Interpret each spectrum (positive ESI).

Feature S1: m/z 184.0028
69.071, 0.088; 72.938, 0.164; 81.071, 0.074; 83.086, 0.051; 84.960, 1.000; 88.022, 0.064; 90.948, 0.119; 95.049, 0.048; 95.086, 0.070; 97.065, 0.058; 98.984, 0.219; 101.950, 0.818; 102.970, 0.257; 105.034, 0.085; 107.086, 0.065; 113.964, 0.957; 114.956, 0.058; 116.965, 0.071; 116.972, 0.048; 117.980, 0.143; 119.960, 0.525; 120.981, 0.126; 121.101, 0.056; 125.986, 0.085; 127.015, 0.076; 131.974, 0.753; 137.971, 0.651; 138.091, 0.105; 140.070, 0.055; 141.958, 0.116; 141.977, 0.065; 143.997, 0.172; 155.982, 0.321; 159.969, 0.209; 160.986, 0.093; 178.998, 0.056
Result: Likely inorganic or metal-containing ion. Elutes at 7.9 min.

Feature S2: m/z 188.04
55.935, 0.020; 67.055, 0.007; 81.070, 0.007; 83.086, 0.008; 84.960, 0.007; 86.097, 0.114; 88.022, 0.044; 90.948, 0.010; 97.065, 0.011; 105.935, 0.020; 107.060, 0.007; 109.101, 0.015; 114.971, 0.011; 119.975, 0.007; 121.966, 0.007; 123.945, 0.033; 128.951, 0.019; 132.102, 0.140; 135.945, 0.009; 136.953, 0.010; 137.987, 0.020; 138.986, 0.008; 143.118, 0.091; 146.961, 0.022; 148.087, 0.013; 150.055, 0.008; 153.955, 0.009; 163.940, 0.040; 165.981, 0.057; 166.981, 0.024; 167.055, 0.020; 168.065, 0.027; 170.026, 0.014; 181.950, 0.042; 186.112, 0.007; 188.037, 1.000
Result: Low-mass fragments fit 81.070 C6H9+, 67.055 C5H7+. Elutes at 7.9 min.

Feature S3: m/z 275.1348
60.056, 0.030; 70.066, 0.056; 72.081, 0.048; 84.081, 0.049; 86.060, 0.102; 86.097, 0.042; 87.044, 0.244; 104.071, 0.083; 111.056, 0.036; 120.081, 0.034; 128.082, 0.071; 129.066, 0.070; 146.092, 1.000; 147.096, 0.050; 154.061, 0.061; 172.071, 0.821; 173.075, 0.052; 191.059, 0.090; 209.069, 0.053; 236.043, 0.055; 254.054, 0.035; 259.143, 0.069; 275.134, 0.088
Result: Low-mass fragments fit 128.082 C5H10N3O+, 104.071 C4H10NO2+, 86.060 C4H8NO+, 70.066 C4H8N+. Elutes at 7.9 min.

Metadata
Sample origin: Nostoc punctiforme
MS platform: Q Exactive
Preparation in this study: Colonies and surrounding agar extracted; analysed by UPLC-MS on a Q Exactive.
Extract: colony and surrounding agar
Medium: BG11 agar (with nitrogen)
Genotype: pks2 knockout
Strain: ATCC 29133 (PCC 73102)
Dataset: Nostoc punctiforme ATCC 29133
